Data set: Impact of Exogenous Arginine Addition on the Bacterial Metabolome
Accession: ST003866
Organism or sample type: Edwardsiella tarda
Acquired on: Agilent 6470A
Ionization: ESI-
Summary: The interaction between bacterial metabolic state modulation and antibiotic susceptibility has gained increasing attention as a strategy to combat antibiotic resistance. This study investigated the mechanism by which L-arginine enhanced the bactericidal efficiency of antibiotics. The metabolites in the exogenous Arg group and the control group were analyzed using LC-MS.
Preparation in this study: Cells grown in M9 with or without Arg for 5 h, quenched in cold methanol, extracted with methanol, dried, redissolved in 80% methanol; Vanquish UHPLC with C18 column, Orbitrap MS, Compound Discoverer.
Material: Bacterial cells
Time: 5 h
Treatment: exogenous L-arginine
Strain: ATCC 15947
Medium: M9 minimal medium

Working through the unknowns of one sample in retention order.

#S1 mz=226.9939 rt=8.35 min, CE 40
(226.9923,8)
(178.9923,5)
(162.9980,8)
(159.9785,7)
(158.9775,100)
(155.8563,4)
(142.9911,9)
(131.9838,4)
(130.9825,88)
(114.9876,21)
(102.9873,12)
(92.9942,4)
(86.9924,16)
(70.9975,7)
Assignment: Ion formula probably C5H2F7O2-. This spectrum alone may not be enough to confirm it. Much of the strong signal is not assigned to this ion. The spectrum may be mixed.

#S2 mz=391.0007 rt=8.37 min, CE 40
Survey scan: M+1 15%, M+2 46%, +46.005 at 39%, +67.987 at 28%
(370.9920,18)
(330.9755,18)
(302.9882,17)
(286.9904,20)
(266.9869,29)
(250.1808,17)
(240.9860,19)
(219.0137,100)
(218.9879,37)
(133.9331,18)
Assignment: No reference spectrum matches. No confident formula. Neutral losses: HF to 370.9920, C2H4O2 to 330.9755.

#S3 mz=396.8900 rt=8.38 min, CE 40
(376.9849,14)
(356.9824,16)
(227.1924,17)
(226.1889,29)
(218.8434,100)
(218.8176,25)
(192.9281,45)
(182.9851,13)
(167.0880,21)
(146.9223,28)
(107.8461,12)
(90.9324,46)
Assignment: Reads as inorganic or metal-containing ion. The spectrum may be mixed.

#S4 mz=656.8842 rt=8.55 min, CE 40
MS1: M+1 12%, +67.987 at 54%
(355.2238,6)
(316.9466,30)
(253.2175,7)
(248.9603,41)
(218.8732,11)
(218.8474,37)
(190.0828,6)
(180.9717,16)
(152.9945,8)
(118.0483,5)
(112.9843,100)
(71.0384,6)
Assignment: Reads as inorganic or metal-containing ion.

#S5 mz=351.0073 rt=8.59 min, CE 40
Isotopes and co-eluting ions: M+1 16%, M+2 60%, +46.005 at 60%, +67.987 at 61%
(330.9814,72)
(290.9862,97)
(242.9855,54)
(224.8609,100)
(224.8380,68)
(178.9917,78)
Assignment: Reads as inorganic or metal-containing ion.

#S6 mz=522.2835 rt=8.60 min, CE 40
(522.2858,45) "C24H45NO9P- precursor"
(455.2440,24)
(253.2174,42) "C16H29O2-"
(248.9615,10)
(227.2009,26) "C14H27O2-"
(217.9078,82)
(198.8527,6)
(152.9947,100) "C3H6O5P-"
(112.9846,35)
(78.9577,47) "O3P-"
Assignment: Likely the lipid LPS 18:1 (C24H46NO9P, [M-H]-). The spectrum may be mixed.

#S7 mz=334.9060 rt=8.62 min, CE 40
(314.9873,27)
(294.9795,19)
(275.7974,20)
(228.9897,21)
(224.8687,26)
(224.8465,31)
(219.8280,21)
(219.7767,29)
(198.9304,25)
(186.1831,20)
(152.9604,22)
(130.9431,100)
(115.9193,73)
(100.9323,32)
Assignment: Reads as inorganic or metal-containing ion. The spectrum may be mixed.

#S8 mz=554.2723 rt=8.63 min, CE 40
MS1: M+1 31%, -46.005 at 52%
(554.2770,10)
(424.2451,12) "C19H39NO7P-"
(381.2046,40) "C17H34O7P-"
(323.7690,8)
(267.2312,22) "C17H31O2-"
(227.2004,19) "C14H27O2-"
(217.9120,100)
(152.9948,99) "C3H6O5P-"
(129.0177,19) "C5H5O4-"
(85.0284,8) "C4H5O2-"
(78.9577,69) "O3P-"
Assignment: Composition C24H45NO11P-; not identified further. Class: Glycerophospholipids.

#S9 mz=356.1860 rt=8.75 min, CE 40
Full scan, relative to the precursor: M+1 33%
(356.1869,100) "C21H26NO4- precursor"
(228.9415,9)
(194.0814,38) "C10H12NO3-"
(149.0959,27) "C10H13O-"
(104.9363,9)
(98.9546,8)
(75.9939,9)
Assignment: Ion formula probably C21H26NO4-.

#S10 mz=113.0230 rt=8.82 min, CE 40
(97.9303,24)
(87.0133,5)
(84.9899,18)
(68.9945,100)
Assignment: Ion formula probably C5H5O3-. May be an in-source fragment. Much of the strong signal is not assigned to this ion. The spectrum may be mixed.

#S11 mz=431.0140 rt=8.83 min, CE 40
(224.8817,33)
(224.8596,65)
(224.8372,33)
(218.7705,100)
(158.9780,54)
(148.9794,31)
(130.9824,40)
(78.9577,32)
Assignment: Reads as inorganic or metal-containing ion. The spectrum may be mixed.

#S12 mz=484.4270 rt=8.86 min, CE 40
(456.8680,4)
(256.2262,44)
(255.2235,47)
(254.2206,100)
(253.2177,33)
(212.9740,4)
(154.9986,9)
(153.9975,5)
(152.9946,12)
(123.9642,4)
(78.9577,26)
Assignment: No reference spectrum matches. Tentative formulas, best first: C29H59NO2P- (score 0.09, explains 64%). The spectrum may be mixed.

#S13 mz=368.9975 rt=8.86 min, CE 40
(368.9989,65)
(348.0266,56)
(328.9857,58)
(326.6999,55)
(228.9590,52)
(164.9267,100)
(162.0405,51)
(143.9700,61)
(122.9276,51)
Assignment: Reads as inorganic or metal-containing ion. The spectrum may be mixed.

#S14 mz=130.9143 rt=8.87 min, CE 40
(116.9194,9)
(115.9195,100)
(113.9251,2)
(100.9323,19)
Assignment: Reads as inorganic or metal-containing ion. The spectrum may be mixed.

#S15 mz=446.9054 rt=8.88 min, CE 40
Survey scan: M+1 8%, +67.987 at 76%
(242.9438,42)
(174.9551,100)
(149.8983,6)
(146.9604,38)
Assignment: Reads as inorganic or metal-containing ion.

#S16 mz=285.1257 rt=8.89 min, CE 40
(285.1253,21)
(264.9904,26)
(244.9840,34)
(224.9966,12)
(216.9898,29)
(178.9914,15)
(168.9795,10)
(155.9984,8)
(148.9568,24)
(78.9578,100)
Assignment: Ion formula probably C14H22O4P-. The spectrum may be mixed.

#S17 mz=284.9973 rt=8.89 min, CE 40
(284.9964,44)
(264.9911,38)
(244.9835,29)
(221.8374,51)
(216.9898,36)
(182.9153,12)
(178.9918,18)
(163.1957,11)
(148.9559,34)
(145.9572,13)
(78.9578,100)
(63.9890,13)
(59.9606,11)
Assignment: Reads as inorganic or metal-containing ion. The spectrum may be mixed.

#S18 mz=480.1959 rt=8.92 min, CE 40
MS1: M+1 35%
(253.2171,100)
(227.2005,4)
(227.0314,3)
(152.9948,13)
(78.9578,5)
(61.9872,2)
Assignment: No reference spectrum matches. Tentative formulas, best first: C20H35NO10P- (score 0.17, explains 95%).

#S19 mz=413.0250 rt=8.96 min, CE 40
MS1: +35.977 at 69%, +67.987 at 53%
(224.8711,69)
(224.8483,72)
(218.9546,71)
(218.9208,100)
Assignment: Reads as inorganic or metal-containing ion.

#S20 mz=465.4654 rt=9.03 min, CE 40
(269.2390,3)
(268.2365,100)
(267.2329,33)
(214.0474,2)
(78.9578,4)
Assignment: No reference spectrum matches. Tentative formulas, best first: C31H61O2- (score 0.75, explains 65%). The first would be C31H62O2 as [M-H]-. The spectrum may be mixed.

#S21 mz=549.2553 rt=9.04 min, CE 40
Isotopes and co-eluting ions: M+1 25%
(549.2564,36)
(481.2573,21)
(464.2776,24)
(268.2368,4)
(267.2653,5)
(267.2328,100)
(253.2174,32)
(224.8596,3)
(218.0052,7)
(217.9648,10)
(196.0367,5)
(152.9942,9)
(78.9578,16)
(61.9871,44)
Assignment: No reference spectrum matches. Tentative formulas, best first: C24H42N2O10P- (score 0.11, explains 83%).

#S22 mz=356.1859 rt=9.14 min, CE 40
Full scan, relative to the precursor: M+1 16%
(356.1865,100) "C21H26NO4- precursor"
(194.0817,50) "C10H12NO3-"
(149.0961,42) "C10H13O-"
(105.0323,2)
(103.0772,2)
Assignment: Likely formula C21H27NO4 ([M-H]-, ion C21H26NO4-). Class: Benzene and substituted derivatives. This scan alone may not settle the call.

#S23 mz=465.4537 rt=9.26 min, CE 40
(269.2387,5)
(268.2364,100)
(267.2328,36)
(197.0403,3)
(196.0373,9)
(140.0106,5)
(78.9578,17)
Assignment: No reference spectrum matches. Tentative formulas, best first: C28H57N4O- (score 0.66, explains 61%). The first would be C28H58N4O as [M-H]-. The spectrum may be mixed.

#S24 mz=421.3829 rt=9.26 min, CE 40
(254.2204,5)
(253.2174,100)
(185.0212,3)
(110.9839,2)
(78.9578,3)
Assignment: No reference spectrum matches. Tentative formulas, best first: C26H49N2O2- (score 0.12, explains 63%). The spectrum may be mixed.

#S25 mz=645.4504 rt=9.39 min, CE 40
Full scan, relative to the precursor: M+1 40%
(645.4484,15) "C35H66O8P- precursor"
(483.4591,7) "C34H59O-"
(429.7990,7)
(267.2325,100) "C17H31O2-"
(227.2016,48) "C14H27O2-"
(217.9866,67)
(217.9614,10)
(146.9591,7)
(143.8292,6)
(110.9840,7) "CH4O4P-"
(93.0402,6)
(88.9864,6) "C2HO4-"
(83.8935,6)
(78.9580,8) "O3P-"
Assignment: Likely formula C35H67O8P ([M-H]-, ion C35H66O8P-). Class: Glycerophospholipids.
Structure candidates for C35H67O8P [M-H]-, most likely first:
- 26% CCCCCCCC=CCCCCCCCC(=O)OC(COC(=O)CCCCCCCCCCCCC)COP(=O)(O)OC
- 74% none of these

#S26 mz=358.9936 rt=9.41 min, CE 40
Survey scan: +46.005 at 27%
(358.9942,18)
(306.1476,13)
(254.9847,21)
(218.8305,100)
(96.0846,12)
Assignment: Reads as inorganic or metal-containing ion.

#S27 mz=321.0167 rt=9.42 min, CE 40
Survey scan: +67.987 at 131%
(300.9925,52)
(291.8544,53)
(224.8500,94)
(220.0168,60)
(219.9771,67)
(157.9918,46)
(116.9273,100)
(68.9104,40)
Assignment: Reads as inorganic or metal-containing ion.

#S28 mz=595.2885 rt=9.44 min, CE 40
(595.2886,100) "C27H48O12P- precursor"
(447.7439,21)
(357.0207,19) "C10H14O12P-"
(279.2317,89) "C18H31O2-"
(166.1603,18)
(152.9954,73) "C3H6O5P-"
(114.1085,17)
(102.0248,20)
(78.9579,62) "O3P-"
(60.0619,17)
Assignment: A weak lead: LPI 18:2, C27H49O12P, [M-H]-.

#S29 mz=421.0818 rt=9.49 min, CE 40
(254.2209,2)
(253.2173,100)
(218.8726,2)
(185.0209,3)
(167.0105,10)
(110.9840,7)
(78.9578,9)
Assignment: Reads as multiply charged ion. Another ion of the same compound would help confirm this. The spectrum may be mixed.
